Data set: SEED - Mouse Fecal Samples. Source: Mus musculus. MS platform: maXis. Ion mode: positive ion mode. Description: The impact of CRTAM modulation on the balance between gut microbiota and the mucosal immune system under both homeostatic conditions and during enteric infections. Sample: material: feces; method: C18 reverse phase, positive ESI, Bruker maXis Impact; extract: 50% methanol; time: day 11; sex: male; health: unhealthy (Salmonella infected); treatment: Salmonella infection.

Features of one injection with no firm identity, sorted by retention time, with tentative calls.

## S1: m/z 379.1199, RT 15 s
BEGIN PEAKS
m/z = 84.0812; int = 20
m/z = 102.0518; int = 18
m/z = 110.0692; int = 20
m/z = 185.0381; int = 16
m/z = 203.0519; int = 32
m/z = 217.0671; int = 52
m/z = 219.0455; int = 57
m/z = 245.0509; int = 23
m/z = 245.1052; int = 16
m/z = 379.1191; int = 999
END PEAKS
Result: Precursor loses C6H10O5 to 217.0671. Small ions: 84.0812 C5H10N+. Commonly read as 84.0812 (lysine or pipecolate immonium), though other structures fit. No formula scored well. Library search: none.

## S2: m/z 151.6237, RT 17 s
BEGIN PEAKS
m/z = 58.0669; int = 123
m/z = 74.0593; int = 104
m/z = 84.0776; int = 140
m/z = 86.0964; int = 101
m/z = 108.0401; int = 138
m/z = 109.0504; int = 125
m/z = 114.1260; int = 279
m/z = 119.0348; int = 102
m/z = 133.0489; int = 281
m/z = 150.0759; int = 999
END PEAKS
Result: No formula scored well. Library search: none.

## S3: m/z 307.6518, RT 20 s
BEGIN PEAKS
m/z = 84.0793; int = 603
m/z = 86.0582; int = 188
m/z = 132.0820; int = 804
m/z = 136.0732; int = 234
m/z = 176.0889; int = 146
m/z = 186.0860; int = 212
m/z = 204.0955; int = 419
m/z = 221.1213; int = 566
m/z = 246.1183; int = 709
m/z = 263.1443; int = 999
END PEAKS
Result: Small ions: 86.0582 C4H8NO+, 84.0793 C5H10N+. Commonly read as 84.0793 (lysine or pipecolate immonium), though other structures fit. No formula scored well. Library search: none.

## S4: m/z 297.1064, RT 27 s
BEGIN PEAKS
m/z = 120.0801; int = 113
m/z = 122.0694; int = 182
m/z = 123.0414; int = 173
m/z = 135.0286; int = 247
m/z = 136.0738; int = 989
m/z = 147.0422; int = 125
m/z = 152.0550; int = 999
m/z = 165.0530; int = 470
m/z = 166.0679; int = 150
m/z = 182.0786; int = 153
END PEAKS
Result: Ion C13H17N2O6+, likely [M+H]+ of C13H16N2O6; structure open.
Ranked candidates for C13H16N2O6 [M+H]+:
  0.48 NC(CC(=O)NC(Cc1ccc(O)cc1)C(=O)O)C(=O)O
  0.16 Aspartyltyrosine, NC(CC(=O)O)C(=O)NC(Cc1ccc(O)cc1)C(=O)O
  0.36 not listed
Annotated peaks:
  120.0801 = C8H10N+
  123.0414 = C7H7O2+
  135.0286 = C4H7O5+
  136.0738 = C8H10NO+
  147.0422 = C9H7O2+
  152.0550 = C4H10NO5+
  165.0530 = C9H9O3+
  166.0679 = C5H12NO5+
  182.0786 = C9H12NO3+

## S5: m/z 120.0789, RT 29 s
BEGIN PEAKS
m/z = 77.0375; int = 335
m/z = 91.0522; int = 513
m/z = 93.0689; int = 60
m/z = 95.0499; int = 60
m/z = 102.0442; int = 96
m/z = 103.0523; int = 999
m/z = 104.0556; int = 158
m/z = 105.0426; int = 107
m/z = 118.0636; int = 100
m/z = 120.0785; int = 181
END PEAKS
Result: Precursor loses NH3 to 103.0523. Small ions: 93.0689 C7H9+. No formula scored well. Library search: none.

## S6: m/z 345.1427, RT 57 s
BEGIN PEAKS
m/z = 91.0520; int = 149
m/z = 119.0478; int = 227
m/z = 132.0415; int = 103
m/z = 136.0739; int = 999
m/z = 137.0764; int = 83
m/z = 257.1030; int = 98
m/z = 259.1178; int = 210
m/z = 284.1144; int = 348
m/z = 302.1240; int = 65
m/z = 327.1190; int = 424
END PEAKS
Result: [M+H]+ of C18H20N2O5; a weak lead is Tyr-Tyr, NC(Cc1ccc(O)cc1)C(=O)NC(Cc1ccc(O)cc1)C(=O)O or something close to it. A better scan would help confirm this.
Ranked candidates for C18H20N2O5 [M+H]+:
  0.17 Tyr-Tyr, NC(Cc1ccc(O)cc1)C(=O)NC(Cc1ccc(O)cc1)C(=O)O
  0.83 not listed
Annotated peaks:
  91.0520 = C7H7+
  119.0478 = C8H7O+
  136.0739 = C8H10NO+

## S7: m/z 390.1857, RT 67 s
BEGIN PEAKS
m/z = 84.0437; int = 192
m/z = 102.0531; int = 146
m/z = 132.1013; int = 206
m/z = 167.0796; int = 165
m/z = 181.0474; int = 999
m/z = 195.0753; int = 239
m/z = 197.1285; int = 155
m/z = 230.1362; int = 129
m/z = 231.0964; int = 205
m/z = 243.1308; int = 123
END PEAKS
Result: Tentative composition C16H28N3O8+. The call may need more than this one scan.
Annotated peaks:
  84.0437 = C4H6NO+
  102.0531 = C4H8NO2+
  132.1013 = C6H14NO2+
  167.0796 = C8H11N2O2+
  181.0474 = C9H9O4+
  195.0753 = C9H11N2O3+
  230.1362 = C11H20NO4+
  231.0964 = C9H15N2O5+
  243.1308 = C11H19N2O4+

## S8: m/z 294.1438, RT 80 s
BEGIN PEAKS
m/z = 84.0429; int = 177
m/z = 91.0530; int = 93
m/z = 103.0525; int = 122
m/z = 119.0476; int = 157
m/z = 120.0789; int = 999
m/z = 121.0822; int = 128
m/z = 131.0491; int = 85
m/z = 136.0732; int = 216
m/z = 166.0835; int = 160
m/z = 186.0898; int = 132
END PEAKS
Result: [M+H]+ of C14H19N3O4; a weak lead is Gln-Phe, NC(=O)CCC(N)C(=O)NC(Cc1ccccc1)C(=O)O or something close to it. Class: Carboxylic acids and derivatives.
Ranked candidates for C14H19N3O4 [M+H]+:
  0.52 Gln-Phe, NC(=O)CCC(N)C(=O)NC(Cc1ccccc1)C(=O)O
  0.48 not listed
Annotated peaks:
  84.0429 = C4H6NO+
  91.0530 = C7H7+
  103.0525 = C8H7+
  119.0476 = C8H7O+
  120.0789 = C8H10N+
  131.0491 = C9H7O+
  136.0732 = C8H10NO+
  166.0835 = C9H12NO2+
  186.0898 = C12H12NO+

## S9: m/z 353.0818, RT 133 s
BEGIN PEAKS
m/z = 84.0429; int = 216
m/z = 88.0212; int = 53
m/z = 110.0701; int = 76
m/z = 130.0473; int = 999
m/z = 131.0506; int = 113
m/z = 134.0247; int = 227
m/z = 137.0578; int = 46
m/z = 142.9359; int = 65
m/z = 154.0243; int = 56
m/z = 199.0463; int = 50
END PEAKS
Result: Tentative composition C12H21N2O6S2+.
Ranked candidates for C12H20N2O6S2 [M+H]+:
  0.10 CSCSCC(NC(=O)CCC(NC(C)=O)C(=O)O)C(=O)O (in silico)
  0.90 not listed
Annotated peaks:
  84.0429 = C4H6NO+
  88.0212 = C3H6NS+
  130.0473 = C5H8NO3+
  134.0247 = C4H8NO2S+
  137.0578 = C8H9O2+

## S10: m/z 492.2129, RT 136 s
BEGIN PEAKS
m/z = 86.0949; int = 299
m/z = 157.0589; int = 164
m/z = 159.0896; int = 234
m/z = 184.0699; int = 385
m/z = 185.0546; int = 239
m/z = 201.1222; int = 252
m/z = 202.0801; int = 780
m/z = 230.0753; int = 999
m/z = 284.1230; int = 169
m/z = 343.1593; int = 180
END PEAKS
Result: Small ions: 86.0949 C5H12N+. Commonly read as 86.0949 (leucine or isoleucine immonium), though other structures fit. No formula scored well. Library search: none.

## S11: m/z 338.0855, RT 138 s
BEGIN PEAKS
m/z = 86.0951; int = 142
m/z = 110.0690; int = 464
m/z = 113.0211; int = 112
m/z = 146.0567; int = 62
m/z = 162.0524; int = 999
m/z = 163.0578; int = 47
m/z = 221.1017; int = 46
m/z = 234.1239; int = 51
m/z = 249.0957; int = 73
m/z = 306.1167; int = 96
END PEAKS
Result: Tentative composition C15H16NO8+. Class: Organooxygen compounds.
Annotated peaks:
  113.0211 = C5H5O3+
  162.0524 = C9H8NO2+

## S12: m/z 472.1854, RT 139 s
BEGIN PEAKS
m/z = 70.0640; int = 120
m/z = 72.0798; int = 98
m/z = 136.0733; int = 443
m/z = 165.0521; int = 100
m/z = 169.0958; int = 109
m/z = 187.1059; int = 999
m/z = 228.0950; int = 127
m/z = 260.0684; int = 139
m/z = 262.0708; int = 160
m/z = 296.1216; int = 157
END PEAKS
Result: Small ions: 72.0798 C4H10N+, 70.0640 C4H8N+. No formula scored well. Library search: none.

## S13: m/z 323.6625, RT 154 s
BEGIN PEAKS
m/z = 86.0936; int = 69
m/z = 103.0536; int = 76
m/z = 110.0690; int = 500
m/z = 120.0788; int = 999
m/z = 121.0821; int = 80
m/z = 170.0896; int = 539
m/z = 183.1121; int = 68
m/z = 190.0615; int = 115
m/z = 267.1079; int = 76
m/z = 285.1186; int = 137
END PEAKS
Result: Small ions: 103.0536 C8H7+. No formula scored well. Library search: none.

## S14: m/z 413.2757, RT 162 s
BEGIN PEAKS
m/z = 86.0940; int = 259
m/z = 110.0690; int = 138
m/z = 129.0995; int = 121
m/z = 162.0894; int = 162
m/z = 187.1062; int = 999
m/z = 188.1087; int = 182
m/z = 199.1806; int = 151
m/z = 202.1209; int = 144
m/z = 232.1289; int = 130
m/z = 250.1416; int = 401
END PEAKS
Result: [M+H]+ of C20H36N4O5; a weak lead is CCC(C)C(NC(=O)C(N)CC(C)C)C(=O)N1CCCC1C(=O)NC(C)C(=O)O or something close to it. Class: Polypeptides. A better scan would help confirm this.
Ranked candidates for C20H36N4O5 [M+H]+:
  0.15 CCC(C)C(NC(=O)C(N)CC(C)C)C(=O)N1CCCC1C(=O)NC(C)C(=O)O
  0.05 CCC(C)C(N)C(=O)NC(C(=O)N1CCCC1C(=O)NC(C)C(=O)O)C(C)CC (in silico)
  0.80 not listed
Annotated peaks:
  110.0690 = C5H8N3+
  129.0995 = C6H13N2O+
  162.0894 = C10H12NO+
  187.1062 = C8H15N2O3+
  202.1209 = C13H16NO+
  250.1416 = C14H20NO3+

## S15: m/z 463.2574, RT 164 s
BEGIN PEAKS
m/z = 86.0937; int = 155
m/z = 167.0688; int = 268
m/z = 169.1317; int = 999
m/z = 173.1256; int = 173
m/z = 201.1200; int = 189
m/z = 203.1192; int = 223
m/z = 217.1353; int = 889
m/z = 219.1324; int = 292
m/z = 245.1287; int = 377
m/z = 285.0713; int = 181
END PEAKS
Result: Tentative composition C20H39N4O6S+. The call may need more than this one scan.
Annotated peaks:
  167.0688 = C9H11O3+
  169.1317 = C9H17N2O+
  173.1256 = C8H17N2O2+
  201.1200 = C9H17N2O3+
  203.1192 = C9H19N2OS+
  217.1353 = C10H21N2OS+
  219.1324 = C9H19N2O4+
